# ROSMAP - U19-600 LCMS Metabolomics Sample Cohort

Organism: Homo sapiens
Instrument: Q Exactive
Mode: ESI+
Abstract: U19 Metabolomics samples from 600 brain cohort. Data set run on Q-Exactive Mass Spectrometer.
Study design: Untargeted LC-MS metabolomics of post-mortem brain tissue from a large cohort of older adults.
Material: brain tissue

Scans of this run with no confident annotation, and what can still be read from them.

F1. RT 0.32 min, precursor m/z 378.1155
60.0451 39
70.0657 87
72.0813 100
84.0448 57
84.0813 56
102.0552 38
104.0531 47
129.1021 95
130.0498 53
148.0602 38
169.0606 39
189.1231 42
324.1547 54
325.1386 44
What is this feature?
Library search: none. No confident formula. By mass alone: 169.0606 C7H9N2O3+, 148.0602 C5H10NO4+, 130.0498 C5H8NO3+, 129.1021 C6H13N2O+, 102.0552 C4H8NO2+, 84.0813 C5H10N+, 84.0448 C4H6NO+. Often a marker: 84.0813 (lysine or pipecolate immonium), 84.0448 (glutamate or glutamine fragment); isomers are possible.

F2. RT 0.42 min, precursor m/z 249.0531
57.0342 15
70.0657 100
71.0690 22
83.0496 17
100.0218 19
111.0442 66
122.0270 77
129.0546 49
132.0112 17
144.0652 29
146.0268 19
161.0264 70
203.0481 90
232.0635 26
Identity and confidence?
Ion formula probably C8H13N2O5S+.
Assigned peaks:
203.0481 = C7H11N2O3S+ loss of CH2O2
161.0264 = C6H9O3S+ loss of C2H4N2O2
146.0268 = C5H8NO2S+
144.0652 = C6H10NO3+
132.0112 = C4H6NO2S+
129.0546 = C6H9O3+
122.0270 = C3H8NO2S+
111.0442 = C6H7O2+
100.0218 = C4H6NS+
83.0496 = C5H7O+
70.0657 = C4H8N+
57.0342 = C3H5O+

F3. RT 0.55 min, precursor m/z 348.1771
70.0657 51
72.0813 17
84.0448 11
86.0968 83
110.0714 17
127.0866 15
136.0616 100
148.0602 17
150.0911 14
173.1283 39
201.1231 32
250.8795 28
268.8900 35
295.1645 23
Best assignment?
C14H26N3O7+; most likely C14H25N3O7 as [M+H]+. No structure assigned. A better scan would help confirm this.
Assigned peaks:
201.1231 = C9H17N2O3+
173.1283 = C8H17N2O2+
150.0911 = C9H12NO+
148.0602 = C5H10NO4+
127.0866 = C6H11N2O+
110.0714 = C5H8N3+
86.0968 = C5H12N+
84.0448 = C4H6NO+
72.0813 = C4H10N+
70.0657 = C4H8N+

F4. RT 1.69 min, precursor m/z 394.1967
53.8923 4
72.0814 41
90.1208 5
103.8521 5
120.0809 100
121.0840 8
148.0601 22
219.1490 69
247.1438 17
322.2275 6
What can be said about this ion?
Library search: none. No confident formula. By mass alone: 148.0601 C5H10NO4+, 120.0809 C8H10N+. Often a marker: 120.0809 (phenylalanine immonium); isomers are possible.

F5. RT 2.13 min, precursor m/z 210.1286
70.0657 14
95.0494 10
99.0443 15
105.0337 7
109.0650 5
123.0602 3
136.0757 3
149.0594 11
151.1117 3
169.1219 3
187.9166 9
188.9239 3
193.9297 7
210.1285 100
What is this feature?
Ion formula probably C12H17FNO+. The call may need more than this one scan.

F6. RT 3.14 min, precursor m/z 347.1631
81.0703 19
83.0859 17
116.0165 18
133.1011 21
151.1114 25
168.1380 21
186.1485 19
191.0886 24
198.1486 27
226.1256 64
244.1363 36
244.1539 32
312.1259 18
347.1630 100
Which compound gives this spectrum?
Ion formula probably C15H27N2O5S+. The call may need more than this one scan.
Assigned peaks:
347.1630 = C15H27N2O5S+ precursor
312.1259 = C15H22NO4S+ loss of H2O + NH3
244.1539 = C12H22NO4+
244.1363 = C12H22NO2S+
226.1256 = C12H20NOS+
198.1486 = C11H20NO2+
191.0886 = C12H15S+
186.1485 = C10H20NO2+
168.1380 = C10H18NO+
151.1114 = C10H15O+
133.1011 = C10H13+
116.0165 = C4H6NOS+
83.0859 = C6H11+
81.0703 = C6H9+

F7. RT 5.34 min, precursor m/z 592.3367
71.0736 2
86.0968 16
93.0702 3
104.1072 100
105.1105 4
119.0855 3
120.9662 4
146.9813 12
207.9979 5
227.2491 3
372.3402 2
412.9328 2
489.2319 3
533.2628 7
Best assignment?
Probably LPC 22:5, C30H52NO7P, as [M+Na]+.
Assigned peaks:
533.2628 = C27H43NaO7P+ loss of C3H9N
207.9979 = C3H8NNaO6P+
146.9813 = C2H5NaO4P+
104.1072 = C5H14NO+
86.0968 = C5H12N+
